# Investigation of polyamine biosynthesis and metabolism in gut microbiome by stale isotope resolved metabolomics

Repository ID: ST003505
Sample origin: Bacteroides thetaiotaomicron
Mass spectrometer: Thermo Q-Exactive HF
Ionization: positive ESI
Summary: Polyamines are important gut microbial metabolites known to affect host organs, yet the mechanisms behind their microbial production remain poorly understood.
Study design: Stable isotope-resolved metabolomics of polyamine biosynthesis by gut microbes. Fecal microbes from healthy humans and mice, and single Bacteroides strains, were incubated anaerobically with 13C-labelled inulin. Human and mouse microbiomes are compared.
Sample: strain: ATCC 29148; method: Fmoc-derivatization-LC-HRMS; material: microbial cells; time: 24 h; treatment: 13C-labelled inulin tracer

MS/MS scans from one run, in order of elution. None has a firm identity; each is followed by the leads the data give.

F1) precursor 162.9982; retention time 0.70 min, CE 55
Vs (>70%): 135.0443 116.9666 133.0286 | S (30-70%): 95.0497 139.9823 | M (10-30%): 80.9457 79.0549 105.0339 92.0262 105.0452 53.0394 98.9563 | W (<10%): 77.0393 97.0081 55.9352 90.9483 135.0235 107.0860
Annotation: No confident match or formula. The spectrum may be mixed.

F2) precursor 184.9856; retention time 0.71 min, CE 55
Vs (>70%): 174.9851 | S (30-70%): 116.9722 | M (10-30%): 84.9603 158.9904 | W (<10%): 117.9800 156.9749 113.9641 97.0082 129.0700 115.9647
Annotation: Likely inorganic or metal-containing ion. The spectrum may be mixed.

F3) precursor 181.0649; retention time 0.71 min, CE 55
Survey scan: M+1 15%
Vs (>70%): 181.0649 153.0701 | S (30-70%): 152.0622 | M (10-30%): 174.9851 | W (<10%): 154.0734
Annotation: Neutral losses: CO to 153.0701. Ion C13H9O+, likely [M+H]+ of C13H8O; structure open.
Structure candidates for C13H8O [M+H]+, most likely first: Fluorenone, O=C1c2ccccc2-c2ccccc21 0.40; Phenalen-1-one, O=C1C=Cc2cccc3cccc1c23 0.06; none of these 0.54

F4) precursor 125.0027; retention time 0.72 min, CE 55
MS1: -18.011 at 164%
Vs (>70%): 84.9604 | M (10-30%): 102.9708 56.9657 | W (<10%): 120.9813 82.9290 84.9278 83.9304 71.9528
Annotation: Likely inorganic or metal-containing ion.

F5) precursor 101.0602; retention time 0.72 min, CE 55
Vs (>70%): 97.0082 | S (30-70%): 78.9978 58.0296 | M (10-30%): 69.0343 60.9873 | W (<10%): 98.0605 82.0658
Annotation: Unknown. The spectrum may be mixed.

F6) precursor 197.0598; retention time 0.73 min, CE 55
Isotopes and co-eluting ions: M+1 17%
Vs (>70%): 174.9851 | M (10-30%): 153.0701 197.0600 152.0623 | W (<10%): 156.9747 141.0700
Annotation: Neutral losses: CO2 to 153.0701. Ion C13H9O2+, likely [M+H]+ of C13H8O2; structure open. Much of the strong signal is not assigned to this ion.

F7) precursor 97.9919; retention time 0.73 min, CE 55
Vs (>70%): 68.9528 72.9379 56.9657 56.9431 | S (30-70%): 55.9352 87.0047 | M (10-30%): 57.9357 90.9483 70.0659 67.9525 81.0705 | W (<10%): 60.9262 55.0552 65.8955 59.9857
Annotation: Likely inorganic or metal-containing ion. The spectrum may be mixed.

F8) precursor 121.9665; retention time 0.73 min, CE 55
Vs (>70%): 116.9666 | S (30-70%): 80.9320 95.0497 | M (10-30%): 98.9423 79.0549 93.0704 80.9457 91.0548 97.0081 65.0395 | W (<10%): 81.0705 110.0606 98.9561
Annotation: Not annotated. The spectrum may be mixed.

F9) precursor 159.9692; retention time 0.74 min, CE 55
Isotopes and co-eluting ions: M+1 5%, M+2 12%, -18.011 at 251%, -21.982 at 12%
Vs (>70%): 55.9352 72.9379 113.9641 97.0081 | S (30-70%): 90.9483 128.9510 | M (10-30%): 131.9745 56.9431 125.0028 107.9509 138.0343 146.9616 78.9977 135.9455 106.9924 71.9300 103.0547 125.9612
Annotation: Neutral losses: CO to 131.9745, CH2O2 to 113.9641.

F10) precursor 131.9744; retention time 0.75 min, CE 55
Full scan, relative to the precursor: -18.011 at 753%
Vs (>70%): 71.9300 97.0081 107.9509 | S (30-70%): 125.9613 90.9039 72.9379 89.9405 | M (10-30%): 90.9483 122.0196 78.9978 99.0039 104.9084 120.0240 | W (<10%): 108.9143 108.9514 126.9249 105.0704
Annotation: Likely inorganic or metal-containing ion.

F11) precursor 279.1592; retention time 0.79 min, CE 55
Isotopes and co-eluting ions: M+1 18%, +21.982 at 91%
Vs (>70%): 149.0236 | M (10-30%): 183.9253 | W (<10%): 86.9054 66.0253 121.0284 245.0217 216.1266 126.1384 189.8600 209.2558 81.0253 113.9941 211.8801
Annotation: Ion C16H23O4+, likely [M+H]+ of C16H22O4; structure open. Likely class: Benzene and substituted derivatives.
Structure candidates for C16H22O4 [M+H]+, most likely first: Dibutyl phthalate, CCCCOC(=O)c1ccccc1C(=O)OCCCC 0.39; Diisobutyl phthalate, CC(C)COC(=O)c1ccccc1C(=O)OCC(C)C 0.04; 2-Methyl butyl propyl phthalate, CCCOC(=O)c1ccccc1C(=O)OCC(C)CC 0.03; none of these 0.54

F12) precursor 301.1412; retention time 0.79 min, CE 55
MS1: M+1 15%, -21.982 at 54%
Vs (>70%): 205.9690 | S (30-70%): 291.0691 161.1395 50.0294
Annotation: The ion is C16H22NaO4+. This ion alone may not settle the call. Much of the strong signal is not assigned to this ion.

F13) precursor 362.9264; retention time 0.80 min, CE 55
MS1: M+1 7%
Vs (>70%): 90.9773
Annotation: Likely inorganic or metal-containing ion.

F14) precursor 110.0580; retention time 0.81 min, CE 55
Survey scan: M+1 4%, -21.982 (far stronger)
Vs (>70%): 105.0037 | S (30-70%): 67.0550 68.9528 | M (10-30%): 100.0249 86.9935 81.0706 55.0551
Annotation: Best ion formula, uncertain: C6H8NO+. Much of the strong signal is not assigned to this ion.

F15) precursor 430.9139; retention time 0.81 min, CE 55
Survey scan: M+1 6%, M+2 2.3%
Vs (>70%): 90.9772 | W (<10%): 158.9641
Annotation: Reads as salt cluster ion (C6H6O12Na7+).

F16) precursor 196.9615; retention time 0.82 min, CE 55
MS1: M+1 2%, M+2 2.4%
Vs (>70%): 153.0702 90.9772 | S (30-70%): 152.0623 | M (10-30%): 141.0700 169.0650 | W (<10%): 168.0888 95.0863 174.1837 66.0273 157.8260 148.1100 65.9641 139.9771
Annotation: No annotation.

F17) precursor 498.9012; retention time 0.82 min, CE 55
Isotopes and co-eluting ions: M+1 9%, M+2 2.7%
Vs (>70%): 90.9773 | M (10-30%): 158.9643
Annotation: Reads as salt cluster ion (C7H3O10F6Na6+).

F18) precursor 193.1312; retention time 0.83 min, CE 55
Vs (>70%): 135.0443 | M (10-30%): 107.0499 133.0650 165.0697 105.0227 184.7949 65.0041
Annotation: Best ion formula, uncertain: C9H18N2NaO+. This ion alone may not settle the call. Much of the strong signal is not assigned to this ion. The spectrum may be mixed.

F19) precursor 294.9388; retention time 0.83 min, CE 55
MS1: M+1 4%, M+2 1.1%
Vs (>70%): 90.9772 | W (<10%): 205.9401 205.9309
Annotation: Likely inorganic or metal-containing ion.

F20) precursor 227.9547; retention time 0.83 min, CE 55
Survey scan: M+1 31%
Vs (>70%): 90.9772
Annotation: Likely inorganic or metal-containing ion. This scan alone may not settle the call.

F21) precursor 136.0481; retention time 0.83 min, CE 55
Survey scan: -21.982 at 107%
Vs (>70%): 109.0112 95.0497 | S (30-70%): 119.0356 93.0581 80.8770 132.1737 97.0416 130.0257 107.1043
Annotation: The ion is C4H7N3NaO+. This ion alone may not settle the call.

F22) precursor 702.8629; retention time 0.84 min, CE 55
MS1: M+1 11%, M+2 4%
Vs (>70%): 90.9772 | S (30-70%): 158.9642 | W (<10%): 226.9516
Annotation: Reads as salt cluster ion (C10H10O20Na11+).

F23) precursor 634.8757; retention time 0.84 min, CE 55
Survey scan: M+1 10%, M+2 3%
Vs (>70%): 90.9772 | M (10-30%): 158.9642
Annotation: Reads as salt cluster ion (C9H9O18Na10+).

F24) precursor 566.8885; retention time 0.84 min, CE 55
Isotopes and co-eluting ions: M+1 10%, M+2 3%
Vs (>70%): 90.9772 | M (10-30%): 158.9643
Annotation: Reads as salt cluster ion (C8H8O16Na9+).

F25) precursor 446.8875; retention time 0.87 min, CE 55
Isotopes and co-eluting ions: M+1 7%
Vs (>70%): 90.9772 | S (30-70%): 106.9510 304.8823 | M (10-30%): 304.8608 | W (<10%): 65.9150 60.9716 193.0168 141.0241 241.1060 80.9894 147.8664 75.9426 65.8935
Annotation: Likely inorganic or metal-containing ion.
